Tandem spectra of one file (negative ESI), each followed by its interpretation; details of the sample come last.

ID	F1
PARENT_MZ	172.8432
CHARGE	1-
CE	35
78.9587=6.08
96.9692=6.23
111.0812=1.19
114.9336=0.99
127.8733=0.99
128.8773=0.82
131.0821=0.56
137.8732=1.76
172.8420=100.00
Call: Reads as inorganic or metal-containing ion. It comes off at 1.1 min.

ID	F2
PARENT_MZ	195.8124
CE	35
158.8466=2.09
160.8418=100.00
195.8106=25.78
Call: Reads as inorganic or metal-containing ion. It comes off at 1.1 min.

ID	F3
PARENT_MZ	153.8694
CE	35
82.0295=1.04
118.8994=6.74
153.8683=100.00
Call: Reads as inorganic or metal-containing ion. A better scan would help confirm this. It comes off at 1.1 min.

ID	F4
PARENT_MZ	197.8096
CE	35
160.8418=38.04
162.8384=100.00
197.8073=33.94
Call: Reads as inorganic or metal-containing ion. A better scan would help confirm this. It comes off at 1.1 min.

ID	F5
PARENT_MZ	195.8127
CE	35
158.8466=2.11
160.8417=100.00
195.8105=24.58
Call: Reads as inorganic or metal-containing ion. It comes off at 1.1 min.

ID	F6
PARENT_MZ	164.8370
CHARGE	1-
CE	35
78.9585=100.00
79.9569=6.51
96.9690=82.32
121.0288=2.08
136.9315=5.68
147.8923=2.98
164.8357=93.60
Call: Reads as inorganic or metal-containing ion. It comes off at 1.2 min.

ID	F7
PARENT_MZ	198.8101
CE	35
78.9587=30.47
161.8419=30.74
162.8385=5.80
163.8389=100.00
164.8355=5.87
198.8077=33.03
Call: Reads as inorganic or metal-containing ion. It comes off at 1.2 min.

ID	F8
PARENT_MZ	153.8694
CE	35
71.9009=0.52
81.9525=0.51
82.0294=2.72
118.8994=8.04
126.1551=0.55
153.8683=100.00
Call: Reads as inorganic or metal-containing ion. It comes off at 1.2 min.

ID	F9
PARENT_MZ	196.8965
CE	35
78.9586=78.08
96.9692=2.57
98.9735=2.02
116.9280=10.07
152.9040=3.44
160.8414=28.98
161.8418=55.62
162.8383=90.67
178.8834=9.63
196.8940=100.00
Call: Reads as inorganic or metal-containing ion. It comes off at 1.2 min.

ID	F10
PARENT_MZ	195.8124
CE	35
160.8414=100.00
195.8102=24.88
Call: Reads as inorganic or metal-containing ion. It comes off at 1.2 min.

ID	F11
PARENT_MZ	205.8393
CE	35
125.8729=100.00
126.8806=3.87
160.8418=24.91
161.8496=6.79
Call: Reads as inorganic or metal-containing ion. It comes off at 1.2 min.

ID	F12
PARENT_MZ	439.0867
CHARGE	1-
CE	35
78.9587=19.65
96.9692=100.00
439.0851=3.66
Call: Tentative composition C12H24O15P-. It comes off at 1.2 min.
Assigned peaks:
- m/z 78.9587 O3P-
- m/z 96.9692 H2O4P-
- m/z 439.0851 precursor

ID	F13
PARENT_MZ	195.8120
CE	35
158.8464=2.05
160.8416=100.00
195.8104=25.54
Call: Reads as inorganic or metal-containing ion. It comes off at 1.2 min.

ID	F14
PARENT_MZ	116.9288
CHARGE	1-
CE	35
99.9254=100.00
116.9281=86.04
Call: Reads as inorganic or metal-containing ion. A better scan would help confirm this. It comes off at 1.2 min.

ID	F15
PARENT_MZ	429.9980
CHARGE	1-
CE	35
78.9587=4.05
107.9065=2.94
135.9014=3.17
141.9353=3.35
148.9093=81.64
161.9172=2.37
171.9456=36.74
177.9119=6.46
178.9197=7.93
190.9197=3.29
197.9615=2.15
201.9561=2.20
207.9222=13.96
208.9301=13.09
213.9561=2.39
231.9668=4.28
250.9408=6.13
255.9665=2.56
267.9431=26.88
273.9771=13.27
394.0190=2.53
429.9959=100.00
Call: Reads as inorganic or metal-containing ion. It comes off at 1.3 min.

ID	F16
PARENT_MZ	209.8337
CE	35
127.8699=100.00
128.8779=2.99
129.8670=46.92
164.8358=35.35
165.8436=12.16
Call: Reads as inorganic or metal-containing ion. It comes off at 1.3 min.

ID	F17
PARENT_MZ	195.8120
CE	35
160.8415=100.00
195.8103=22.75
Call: Reads as inorganic or metal-containing ion. It comes off at 1.3 min.

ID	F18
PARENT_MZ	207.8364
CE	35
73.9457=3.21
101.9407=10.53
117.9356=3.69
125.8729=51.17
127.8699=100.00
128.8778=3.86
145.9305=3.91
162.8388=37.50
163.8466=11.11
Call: Reads as inorganic or metal-containing ion. It comes off at 1.3 min.

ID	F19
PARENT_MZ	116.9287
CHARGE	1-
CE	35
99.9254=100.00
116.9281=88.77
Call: Reads as inorganic or metal-containing ion. A better scan would help confirm this. It comes off at 1.3 min.

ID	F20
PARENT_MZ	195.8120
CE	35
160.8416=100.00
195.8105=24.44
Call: Reads as inorganic or metal-containing ion. It comes off at 1.3 min.

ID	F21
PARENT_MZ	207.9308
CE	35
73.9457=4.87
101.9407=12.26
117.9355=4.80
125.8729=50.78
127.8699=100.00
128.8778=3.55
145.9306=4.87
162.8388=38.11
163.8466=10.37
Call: Reads as inorganic or metal-containing ion. The spectrum may be mixed. It comes off at 1.3 min.

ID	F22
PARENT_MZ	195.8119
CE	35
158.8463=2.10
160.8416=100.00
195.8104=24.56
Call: Reads as inorganic or metal-containing ion. It comes off at 1.4 min.

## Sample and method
Source: Homo sapiens
MS platform: Thermo Orbitrap Fusion Lumos Tribrid
Study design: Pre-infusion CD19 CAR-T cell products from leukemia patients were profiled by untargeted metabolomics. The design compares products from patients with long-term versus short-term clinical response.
Run details: method: reversed-phase negative mode; material: pre-infusion CD19 CAR-T cells; clinical group: leukemia; sample source: CAR-T cells; outcome: Long term responders
Study: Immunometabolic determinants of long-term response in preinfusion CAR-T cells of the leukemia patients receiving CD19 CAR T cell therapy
